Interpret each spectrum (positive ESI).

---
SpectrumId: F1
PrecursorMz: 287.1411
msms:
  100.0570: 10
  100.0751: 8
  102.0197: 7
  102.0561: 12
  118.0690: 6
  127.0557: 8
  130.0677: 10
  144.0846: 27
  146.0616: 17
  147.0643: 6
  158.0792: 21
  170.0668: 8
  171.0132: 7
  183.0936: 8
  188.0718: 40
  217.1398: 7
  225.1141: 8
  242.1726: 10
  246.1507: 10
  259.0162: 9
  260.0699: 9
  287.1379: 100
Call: Best ion formula, uncertain: C16H19N2O3+. Observed at 151 s.

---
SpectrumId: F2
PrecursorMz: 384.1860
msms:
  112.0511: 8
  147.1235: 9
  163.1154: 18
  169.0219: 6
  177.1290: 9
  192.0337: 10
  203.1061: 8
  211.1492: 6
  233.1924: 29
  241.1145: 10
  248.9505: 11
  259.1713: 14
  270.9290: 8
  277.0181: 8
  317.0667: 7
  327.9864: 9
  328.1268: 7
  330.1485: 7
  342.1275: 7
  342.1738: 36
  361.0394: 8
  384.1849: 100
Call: Formula candidates: C19H30NO5S+ (61% of fragment height). Mass differences fit C2H2O to 342.1738. Observed at 152 s.

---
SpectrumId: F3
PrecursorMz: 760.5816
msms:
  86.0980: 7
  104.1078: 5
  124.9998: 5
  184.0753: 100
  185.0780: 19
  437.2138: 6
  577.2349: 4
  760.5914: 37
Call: Probably PC 34:1, C42H82NO8P, as [M+H]+. Observed at 219 s.
Peak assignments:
86.0980: C5H12N+
104.1078: C5H14NO+
124.9998: C2H6O4P+
760.5914: C42H83NO8P+ (precursor)

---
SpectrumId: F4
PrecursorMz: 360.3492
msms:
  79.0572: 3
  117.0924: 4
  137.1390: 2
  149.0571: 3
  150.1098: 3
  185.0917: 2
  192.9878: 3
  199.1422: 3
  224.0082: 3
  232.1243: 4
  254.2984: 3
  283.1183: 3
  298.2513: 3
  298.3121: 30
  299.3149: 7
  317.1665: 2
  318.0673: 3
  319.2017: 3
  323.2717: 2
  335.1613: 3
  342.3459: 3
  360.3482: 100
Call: Best ion formula, uncertain: C21H46NO3+. This scan alone may not settle the call. Observed at 224 s.
Peak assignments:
117.0924: C6H13O2+
298.3121: C19H40NO+ loss of C2H6O2
360.3482: C21H46NO3+ (precursor)

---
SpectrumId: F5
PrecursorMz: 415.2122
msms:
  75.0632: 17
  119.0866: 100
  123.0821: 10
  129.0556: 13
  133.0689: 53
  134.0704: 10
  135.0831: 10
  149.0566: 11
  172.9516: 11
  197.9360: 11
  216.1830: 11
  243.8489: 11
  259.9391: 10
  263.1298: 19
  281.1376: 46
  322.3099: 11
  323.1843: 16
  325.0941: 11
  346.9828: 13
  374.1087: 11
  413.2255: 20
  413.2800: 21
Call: Best ion formula, uncertain: C24H31O6+. Observed at 234 s.

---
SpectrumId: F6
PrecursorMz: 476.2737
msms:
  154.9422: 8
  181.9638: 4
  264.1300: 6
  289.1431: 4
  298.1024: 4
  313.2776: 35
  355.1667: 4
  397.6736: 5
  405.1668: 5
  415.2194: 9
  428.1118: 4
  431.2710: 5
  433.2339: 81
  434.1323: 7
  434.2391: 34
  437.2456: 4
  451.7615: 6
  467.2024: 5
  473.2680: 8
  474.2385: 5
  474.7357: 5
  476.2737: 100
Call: A weak lead: LPE 16:0, C21H44NO7P, [M+Na]+. Observed at 240 s.
Peak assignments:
289.1431: C10H26O7P+
298.1024: C8H22NNaO7P+
313.2776: C19H37O3+
415.2194: C19H37NaO6P+ loss of C2H7NO
433.2339: C19H39NaO7P+ loss of C2H5N
476.2737: C21H44NNaO7P+ (precursor)

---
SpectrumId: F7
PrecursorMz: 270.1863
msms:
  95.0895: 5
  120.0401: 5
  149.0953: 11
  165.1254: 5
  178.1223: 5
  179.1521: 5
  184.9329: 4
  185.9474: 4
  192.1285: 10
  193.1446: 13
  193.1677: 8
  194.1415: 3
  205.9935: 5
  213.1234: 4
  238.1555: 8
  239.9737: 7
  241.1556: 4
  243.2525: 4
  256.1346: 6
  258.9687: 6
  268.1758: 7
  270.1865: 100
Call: Best ion formula, uncertain: C18H24NO+. This scan alone may not settle the call. Observed at 258 s.

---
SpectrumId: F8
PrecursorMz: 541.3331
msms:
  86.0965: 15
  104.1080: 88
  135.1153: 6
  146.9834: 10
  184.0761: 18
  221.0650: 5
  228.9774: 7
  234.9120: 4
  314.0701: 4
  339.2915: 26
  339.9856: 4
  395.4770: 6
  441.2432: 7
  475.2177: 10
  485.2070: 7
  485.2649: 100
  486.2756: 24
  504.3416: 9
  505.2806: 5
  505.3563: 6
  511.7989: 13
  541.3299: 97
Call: Fragments with one fitting formula: 104.1080 C5H14NO+, 86.0965 C5H12N+. Often a marker: 104.1080 (choline); isomers are possible. Observed at 259 s.

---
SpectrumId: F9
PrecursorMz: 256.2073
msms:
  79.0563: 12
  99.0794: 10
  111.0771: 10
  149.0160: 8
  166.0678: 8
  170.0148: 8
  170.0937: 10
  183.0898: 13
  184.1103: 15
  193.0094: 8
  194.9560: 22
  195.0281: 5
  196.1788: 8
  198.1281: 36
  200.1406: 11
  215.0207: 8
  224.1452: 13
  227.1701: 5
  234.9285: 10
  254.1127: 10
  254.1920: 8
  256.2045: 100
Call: Best ion formula, uncertain: C18H26N+. Another ion of the same compound would help confirm this. Observed at 269 s.

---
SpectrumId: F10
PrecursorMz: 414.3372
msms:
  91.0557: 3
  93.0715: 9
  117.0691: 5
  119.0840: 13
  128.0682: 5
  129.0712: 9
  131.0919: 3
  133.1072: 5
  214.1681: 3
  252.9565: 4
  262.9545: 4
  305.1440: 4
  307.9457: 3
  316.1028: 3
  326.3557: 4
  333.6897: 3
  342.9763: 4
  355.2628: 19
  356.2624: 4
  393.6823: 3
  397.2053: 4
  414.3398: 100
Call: Best ion formula, uncertain: C27H44NO2+. Observed at 270 s.

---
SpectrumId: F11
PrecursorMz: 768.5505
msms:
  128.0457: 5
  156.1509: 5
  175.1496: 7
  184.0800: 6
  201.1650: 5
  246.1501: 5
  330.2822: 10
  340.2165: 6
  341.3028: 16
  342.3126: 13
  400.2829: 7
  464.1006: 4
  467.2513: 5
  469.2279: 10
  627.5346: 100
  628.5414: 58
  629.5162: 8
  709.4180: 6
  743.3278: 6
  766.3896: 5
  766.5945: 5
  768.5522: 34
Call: Probably PE 38:4, C43H78NO8P, as [M+H]+. Observed at 313 s.
Peak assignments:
128.0457: C2H11NO3P+
175.1496: C13H19+
201.1650: C15H21+
246.1501: C15H20NO2+
330.2822: C22H36NO+
341.3028: C21H41O3+
627.5346: C41H71O4+
628.5414: C37H75NO4P+
629.5162: C40H69O5+
768.5522: C43H79NO8P+ (precursor)

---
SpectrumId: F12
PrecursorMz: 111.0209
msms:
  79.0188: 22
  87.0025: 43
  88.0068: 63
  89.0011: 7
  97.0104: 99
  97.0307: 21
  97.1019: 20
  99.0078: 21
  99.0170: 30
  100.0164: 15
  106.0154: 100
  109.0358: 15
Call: Unassigned. Observed at 368 s.

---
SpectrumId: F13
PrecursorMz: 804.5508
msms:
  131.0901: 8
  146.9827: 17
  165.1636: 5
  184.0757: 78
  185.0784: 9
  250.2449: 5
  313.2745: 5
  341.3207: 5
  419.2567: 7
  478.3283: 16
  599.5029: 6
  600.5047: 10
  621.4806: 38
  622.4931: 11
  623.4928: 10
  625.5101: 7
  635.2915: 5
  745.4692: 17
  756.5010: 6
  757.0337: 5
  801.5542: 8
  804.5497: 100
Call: Probably PC 38:7, C46H78NO8P, as [M+H]+. Observed at 391 s.
Peak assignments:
165.1636: C12H21+
313.2745: C19H37O3+
341.3207: C25H41+
600.5047: C38H66NO4+
622.4931: C37H69NO4P+
756.5010: C44H71NO7P+ loss of C2H8O
804.5497: C46H79NO8P+ (precursor)

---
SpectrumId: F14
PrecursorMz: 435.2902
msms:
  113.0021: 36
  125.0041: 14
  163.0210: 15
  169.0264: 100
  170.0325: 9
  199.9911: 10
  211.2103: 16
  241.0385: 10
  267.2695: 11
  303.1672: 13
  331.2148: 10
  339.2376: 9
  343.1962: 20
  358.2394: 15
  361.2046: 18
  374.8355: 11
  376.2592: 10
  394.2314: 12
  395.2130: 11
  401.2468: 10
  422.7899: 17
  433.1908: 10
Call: Best ion formula, uncertain: C22H44O6P+. Another ion of the same compound would help confirm this. Observed at 397 s.

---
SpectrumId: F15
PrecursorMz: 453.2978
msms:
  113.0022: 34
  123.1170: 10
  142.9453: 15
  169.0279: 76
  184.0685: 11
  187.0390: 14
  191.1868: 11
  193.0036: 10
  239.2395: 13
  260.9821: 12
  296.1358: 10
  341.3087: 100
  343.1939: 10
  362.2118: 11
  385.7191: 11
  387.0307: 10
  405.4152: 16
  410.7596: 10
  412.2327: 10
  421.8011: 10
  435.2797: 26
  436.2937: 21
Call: [M+H]+ of C22H45O7P; probably CCCCCCCCCCCCCCCCCC(=O)OCC(O)COP(=O)(O)OC or a near isomer. Class: Glycerophospholipids. Observed at 404 s.
Possible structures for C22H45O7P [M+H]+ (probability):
CCCCCCCCCCCCCCCCCC(=O)OCC(O)COP(=O)(O)OC (0.73)
none of these (0.27)
Peak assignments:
123.1170: C9H15+
239.2395: C16H31O+
341.3087: C21H41O3+

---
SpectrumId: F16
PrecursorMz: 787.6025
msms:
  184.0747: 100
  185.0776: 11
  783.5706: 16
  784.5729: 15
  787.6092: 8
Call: Best ion formula, uncertain: C44H85NO8P+. The selected precursor is its M+1 isotope peak. Observed at 411 s.

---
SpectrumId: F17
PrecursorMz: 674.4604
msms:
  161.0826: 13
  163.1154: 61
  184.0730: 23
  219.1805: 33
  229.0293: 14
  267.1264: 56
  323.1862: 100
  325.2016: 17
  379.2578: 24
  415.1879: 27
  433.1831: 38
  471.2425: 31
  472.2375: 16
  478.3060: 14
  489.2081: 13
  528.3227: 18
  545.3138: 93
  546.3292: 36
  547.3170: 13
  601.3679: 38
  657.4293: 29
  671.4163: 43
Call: Best ion formula, uncertain: C39H64NO8+. This scan alone may not settle the call. Observed at 422 s.

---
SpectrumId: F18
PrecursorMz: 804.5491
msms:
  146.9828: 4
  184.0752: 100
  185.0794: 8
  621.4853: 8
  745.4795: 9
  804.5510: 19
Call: Probably PC 38:7, C46H78NO8P, as [M+H]+. This scan alone may not settle the call. Observed at 432 s.
Peak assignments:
745.4795: C43H70O8P+ loss of C3H9N
804.5510: C46H79NO8P+ (precursor)

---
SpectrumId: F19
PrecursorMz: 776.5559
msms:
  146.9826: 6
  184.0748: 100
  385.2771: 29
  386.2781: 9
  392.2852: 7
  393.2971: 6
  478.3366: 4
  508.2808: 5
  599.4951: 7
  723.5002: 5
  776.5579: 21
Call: Best ion formula, uncertain: C45H79NO7P+. Observed at 441 s.
Peak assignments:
478.3366: C24H49NO6P+
508.2808: C27H43NO6P+
776.5579: C45H79NO7P+ (precursor)

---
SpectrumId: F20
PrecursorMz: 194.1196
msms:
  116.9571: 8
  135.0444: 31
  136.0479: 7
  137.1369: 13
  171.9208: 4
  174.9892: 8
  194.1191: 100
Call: Best ion formula, uncertain: C11H16NO2+. This scan alone may not settle the call. Observed at 462 s.

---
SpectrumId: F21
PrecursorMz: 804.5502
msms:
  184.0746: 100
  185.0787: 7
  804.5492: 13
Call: A weak lead: PC 38:7, C46H78NO8P, [M+H]+. This scan alone may not settle the call. Observed at 468 s.

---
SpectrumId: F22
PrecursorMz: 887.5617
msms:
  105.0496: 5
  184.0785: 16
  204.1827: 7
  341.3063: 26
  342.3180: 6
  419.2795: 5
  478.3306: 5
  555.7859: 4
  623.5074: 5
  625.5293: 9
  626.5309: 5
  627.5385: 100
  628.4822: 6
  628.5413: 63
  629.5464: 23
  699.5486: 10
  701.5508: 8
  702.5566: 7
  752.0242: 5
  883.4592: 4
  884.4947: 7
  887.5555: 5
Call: Probably PI 38:4, C47H83O13P, as [M+H]+. Observed at 474 s.
Peak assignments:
341.3063: C21H41O3+
625.5293: C38H74O4P+
627.5385: C41H71O4+

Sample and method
Source: Mus musculus
Instrument: Bruker impact HD (Q-TOF)
Preparation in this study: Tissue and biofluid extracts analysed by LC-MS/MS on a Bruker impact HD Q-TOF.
This injection: treatment: poly(I:C) (maternal immune stimulation); material: fetal brain; time: embryonic day 17.5
Title: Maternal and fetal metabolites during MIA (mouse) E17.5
Keywords: Microbiome, pregnancy, fetomaternal
Repository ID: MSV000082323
